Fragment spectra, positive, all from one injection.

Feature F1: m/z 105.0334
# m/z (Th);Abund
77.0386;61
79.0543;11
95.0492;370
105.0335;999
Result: Ion C7H5O+, likely [M+H]+ of C7H4O; structure open. Collision energy 30.

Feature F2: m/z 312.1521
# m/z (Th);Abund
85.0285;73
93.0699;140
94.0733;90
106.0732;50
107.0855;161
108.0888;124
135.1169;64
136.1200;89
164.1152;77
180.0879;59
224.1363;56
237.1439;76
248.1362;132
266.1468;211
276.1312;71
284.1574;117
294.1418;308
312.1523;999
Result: Composition C16H23O6+; not identified further. The selected precursor is its M+1 isotope peak. Collision energy 30.

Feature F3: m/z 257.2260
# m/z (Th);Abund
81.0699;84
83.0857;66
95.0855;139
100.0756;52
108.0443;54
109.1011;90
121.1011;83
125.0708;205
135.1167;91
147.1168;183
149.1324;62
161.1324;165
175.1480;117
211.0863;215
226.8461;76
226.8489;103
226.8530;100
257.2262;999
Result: Best ion formula, uncertain: C19H29+. This spectrum alone may not be enough to confirm it. Collision energy 30.

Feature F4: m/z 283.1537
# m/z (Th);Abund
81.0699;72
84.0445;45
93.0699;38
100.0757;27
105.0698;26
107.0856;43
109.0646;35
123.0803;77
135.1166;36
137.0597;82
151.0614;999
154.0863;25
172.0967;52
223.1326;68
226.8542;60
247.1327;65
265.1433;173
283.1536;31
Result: Fragments: 265.1433 C15H21O4+, 137.0597 C8H9O2+, 123.0803 C8H11O+, 81.0699 C6H9+. Best ion formula, uncertain: C15H23O5+. Collision energy 30.

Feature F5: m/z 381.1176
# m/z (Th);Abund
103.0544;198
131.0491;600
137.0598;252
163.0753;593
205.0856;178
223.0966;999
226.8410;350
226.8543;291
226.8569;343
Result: Fragments: 223.0966 C12H15O4+, 163.0753 C10H11O2+, 137.0598 C8H9O2+, 131.0491 C9H7O+. Best ion formula, uncertain: C18H21O9+. Collision energy 30.

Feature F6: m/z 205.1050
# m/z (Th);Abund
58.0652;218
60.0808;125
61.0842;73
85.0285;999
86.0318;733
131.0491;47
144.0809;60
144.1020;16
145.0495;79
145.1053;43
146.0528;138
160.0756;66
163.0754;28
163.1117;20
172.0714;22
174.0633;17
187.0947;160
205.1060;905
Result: Best ion formula, uncertain: C12H14NO2+. The selected precursor is its M+1 isotope peak. Collision energy 30.

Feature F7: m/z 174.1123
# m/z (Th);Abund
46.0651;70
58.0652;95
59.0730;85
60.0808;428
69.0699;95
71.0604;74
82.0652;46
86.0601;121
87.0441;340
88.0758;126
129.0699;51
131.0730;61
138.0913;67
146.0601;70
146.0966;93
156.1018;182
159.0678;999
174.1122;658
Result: Peaks explained: 87.0441 C4H7O2+, 60.0808 C3H10N+. Ion C8H16NO3+, likely [M+H]+ of C8H15NO3; structure open. Collision energy 30.

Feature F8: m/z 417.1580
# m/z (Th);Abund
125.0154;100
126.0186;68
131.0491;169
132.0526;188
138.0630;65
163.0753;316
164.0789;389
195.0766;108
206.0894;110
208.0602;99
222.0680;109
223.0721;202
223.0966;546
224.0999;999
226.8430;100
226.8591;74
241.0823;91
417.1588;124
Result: By mass alone: 126.0186 C5H4NO3+. Collision energy 30.

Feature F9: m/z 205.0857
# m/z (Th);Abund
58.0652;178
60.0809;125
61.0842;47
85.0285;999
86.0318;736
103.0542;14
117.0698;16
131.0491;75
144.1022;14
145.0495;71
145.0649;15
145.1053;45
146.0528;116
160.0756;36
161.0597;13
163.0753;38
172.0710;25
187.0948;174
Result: Fragment formulas: 131.0491 C9H7O+, 85.0285 C4H5O2+. Best ion formula, uncertain: C12H13O3+. Collision energy 30.

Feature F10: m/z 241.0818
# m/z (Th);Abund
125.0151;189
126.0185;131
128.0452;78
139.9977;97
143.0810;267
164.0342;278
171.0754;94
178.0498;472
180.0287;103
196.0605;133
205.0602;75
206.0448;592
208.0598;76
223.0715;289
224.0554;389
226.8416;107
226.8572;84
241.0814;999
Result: Composition C12H15ClNO2+; not identified further. The selected precursor is its M+1 isotope peak. Collision energy 30.

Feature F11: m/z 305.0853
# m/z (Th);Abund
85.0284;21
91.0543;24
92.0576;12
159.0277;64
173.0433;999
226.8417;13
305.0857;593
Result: Fragment formulas: 173.0433 C6H6N4NaO+, 159.0277 C5H4N4NaO+. Ion C11H14N4NaO5+, likely [M+Na]+ of C11H14N4O5; structure open. Collision energy 30.
Possible structures for C11H14N4O5 [M+Na]+ (probability): 1-Methylinosine, Cn1cnc2c(ncn2C2OC(CO)C(O)C2O)c1=O, p=0.08 | 6-O-methylinosine, COc1ncnc2c1ncn2C1OC(CO)C(O)C1O, p=0.03 | other, p=0.89

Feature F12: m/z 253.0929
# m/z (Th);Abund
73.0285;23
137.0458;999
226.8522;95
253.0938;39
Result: Tentatively Deoxyinosine, O=c1[nH]cnc2c1ncn2C1CC(O)C(CO)O1 or a related isomer (C10H12N4O4, [M+H]+). Collision energy 30.
Possible structures for C10H12N4O4 [M+H]+ (probability): Deoxyinosine, O=c1[nH]cnc2c1ncn2C1CC(O)C(CO)O1, p=0.41 | O=c1[nH]cnc2c1ncn2C1COC(CO)C1O, p=0.04 | other, p=0.55

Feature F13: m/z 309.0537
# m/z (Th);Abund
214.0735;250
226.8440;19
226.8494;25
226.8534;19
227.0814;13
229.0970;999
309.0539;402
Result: Ion C13H13N2O5S+, likely [M+H]+ of C13H12N2O5S; structure open. Collision energy 30.

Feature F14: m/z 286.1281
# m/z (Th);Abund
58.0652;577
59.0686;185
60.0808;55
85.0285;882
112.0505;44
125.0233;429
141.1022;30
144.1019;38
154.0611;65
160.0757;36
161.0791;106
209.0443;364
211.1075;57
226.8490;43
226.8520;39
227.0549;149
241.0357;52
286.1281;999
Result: Peaks explained: 125.0233 C6H5O3+, 85.0285 C4H5O2+, 58.0652 C3H8N+. Ion C13H20NO6+, likely [M+H]+ of C13H19NO6; structure open. Collision energy 30.
Possible structures for C13H19NO6 [M+H]+ (probability): 5-hydroxymethyl-2-furoylcarnitine, C[N+](C)(C)CC(CC(=O)[O-])OC(=O)c1ccc(CO)o1, p=0.51 | C=C(C(=C)C(=O)OC(CC(=O)[O-])C[N+](C)(C)C)C(=O)O, p=0.06 | other, p=0.43

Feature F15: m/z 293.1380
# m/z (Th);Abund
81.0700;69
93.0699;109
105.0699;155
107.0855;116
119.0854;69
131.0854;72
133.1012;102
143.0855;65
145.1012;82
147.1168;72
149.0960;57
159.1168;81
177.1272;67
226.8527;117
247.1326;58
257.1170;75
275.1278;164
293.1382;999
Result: Best ion formula, uncertain: C16H21O5+. Collision energy 30.

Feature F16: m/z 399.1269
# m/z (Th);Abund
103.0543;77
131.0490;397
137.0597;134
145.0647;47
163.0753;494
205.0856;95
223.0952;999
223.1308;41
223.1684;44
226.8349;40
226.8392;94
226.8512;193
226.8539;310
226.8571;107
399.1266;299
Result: Ranked ion formulas (unconfirmed): C12H24N4O9P+ 0.19. Neutral losses: C6H8O6 to 223.0952. By mass alone: 137.0597 C8H9O2+, 103.0543 C8H7+. Collision energy 30.

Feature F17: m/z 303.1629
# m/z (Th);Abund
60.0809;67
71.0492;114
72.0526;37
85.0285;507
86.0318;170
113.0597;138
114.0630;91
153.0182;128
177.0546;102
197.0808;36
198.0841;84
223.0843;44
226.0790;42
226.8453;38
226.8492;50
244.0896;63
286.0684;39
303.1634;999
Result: Tentatively the lipid CAR 7:2;O2 (C14H23NO6, [M+H]+). The selected precursor is its M+1 isotope peak. Collision energy 30.

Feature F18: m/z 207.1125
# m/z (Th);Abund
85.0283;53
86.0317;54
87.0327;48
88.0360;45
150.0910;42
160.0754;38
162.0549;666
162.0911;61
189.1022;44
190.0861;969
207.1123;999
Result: Fragments: 190.0861 C11H12NO2+, 162.0911 C10H12NO+, 162.0549 C9H8NO2+. Tentatively 3-(2-aminoethyl)-5-methoxy-1,3-dihydroindol-2-one, COc1ccc2c(c1)C(CCN)C(=O)N2 (C11H14N2O2, [M+H]+). Collision energy 30.
Possible structures for C11H14N2O2 [M+H]+ (probability): 3-(2-aminoethyl)-5-methoxy-1,3-dihydroindol-2-one, COc1ccc2c(c1)C(CCN)C(=O)N2, p=0.64 | other, p=0.36

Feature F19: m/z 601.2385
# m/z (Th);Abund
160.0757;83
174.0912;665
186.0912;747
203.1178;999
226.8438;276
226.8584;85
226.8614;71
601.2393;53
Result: Ranked ion formulas (unconfirmed): C30H37N2O11+ 0.28. Collision energy 30.

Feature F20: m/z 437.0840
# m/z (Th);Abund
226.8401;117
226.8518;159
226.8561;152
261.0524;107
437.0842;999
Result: Reads as inorganic or metal-containing ion. Collision energy 30.

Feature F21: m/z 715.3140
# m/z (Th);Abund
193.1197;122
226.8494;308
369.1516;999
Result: Assigned ions: 369.1516 C16H26NaO8+, 193.1197 C10H18NaO2+. Best ion formula, uncertain: C32H52NaO16+. Collision energy 30.

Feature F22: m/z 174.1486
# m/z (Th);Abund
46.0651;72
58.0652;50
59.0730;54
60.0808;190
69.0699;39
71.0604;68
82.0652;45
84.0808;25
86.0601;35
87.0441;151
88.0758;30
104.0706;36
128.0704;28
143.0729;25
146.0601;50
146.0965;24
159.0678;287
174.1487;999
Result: Assigned ions: 87.0441 C4H7O2+, 82.0652 C5H8N+, 69.0699 C5H9+, 60.0808 C3H10N+, 58.0652 C3H8N+, 46.0651 C2H8N+. Best ion formula, uncertain: C9H20NO2+. Collision energy 30.
Possible structures (probability): Muscarine, CC1OC(C[N+](C)(C)C)CC1O as [M]+, p=0.25 | 4-(pentylamino)butanoic acid, CCCCCNCCCC(=O)O as [M+H]+, p=0.04 | other, p=0.71

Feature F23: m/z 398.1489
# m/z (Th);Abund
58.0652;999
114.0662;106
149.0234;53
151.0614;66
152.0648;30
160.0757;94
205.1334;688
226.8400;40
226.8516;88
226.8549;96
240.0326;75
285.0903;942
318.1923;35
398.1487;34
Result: Ranked ion formulas (unconfirmed): C16H24N5O5S+ 0.42; C19H21ClN7O+ 0.38. By mass alone: 151.0614 C6H7N4O+, 114.0662 C4H8N3O+, 58.0652 C3H8N+. Collision energy 30.

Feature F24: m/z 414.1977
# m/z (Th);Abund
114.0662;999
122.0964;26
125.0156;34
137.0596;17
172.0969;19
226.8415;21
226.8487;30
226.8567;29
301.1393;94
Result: Ranked ion formulas (unconfirmed): C17H28N5O7+ 0.20. By mass alone: 114.0662 C4H8N3O+. Collision energy 30.

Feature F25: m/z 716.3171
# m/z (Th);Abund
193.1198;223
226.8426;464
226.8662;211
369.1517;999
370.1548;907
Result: Best ion formula, uncertain: C32H52NaO16+. The selected precursor is its M+1 isotope peak. Collision energy 30.
